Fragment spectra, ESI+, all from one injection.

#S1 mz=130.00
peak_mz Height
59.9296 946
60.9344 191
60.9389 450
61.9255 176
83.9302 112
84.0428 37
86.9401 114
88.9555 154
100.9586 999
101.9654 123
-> Reads as inorganic or metal-containing ion. Eluted at 1033 s.

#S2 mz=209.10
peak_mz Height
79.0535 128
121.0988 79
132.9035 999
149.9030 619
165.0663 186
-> Reads as inorganic or metal-containing ion. A better scan would help confirm this. Eluted at 1033 s.

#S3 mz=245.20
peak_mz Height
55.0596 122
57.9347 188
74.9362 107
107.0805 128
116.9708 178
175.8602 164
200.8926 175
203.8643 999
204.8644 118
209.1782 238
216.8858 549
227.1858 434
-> Reads as inorganic or metal-containing ion. Eluted at 1033 s.

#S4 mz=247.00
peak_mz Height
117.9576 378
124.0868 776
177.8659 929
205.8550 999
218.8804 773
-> Reads as inorganic or metal-containing ion. A better scan would help confirm this. Eluted at 1033 s.

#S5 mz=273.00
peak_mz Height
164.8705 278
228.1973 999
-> Reads as inorganic or metal-containing ion. A better scan would help confirm this. Eluted at 1033 s.

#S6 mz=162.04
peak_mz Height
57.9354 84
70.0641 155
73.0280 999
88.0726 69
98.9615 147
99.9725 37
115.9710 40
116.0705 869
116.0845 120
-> No formula scored well. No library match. Eluted at 1034 s.

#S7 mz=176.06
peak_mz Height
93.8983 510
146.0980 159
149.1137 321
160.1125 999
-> Reads as inorganic or metal-containing ion. A better scan would help confirm this. Eluted at 1034 s.

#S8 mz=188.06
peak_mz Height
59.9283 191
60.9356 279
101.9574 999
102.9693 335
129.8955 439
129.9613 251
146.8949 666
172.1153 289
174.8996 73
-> Reads as inorganic or metal-containing ion. Eluted at 1034 s.

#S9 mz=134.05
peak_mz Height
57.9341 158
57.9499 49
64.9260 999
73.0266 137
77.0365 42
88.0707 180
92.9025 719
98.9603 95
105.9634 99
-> Reads as inorganic or metal-containing ion. A better scan would help confirm this. Eluted at 1034 s.

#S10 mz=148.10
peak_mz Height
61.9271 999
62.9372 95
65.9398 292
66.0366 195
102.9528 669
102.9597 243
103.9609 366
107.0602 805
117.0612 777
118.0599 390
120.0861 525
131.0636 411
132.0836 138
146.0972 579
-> Reads as inorganic or metal-containing ion. A better scan would help confirm this. Eluted at 1034 s.

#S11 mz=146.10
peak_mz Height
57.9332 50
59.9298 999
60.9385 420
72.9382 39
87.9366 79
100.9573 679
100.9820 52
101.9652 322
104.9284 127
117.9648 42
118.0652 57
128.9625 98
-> Reads as inorganic or metal-containing ion. Eluted at 1035 s.

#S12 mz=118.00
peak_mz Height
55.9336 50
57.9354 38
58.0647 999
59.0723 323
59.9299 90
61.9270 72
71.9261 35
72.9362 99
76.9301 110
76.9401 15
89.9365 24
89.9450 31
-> Reads as inorganic or metal-containing ion. A better scan would help confirm this. Eluted at 1035 s.

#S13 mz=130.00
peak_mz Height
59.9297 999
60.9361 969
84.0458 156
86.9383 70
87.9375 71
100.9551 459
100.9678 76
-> Reads as inorganic or metal-containing ion. Eluted at 1035 s.

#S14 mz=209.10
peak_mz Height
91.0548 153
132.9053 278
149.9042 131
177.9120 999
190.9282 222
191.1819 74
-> Reads as inorganic or metal-containing ion. A better scan would help confirm this. Eluted at 1036 s.

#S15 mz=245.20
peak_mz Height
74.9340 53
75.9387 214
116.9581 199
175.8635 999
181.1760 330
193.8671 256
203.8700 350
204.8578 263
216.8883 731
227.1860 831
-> Reads as inorganic or metal-containing ion. A better scan would help confirm this. Eluted at 1036 s.

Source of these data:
Acquired on: ABI Sciex 5600 TripleTOF
Run type: standard
This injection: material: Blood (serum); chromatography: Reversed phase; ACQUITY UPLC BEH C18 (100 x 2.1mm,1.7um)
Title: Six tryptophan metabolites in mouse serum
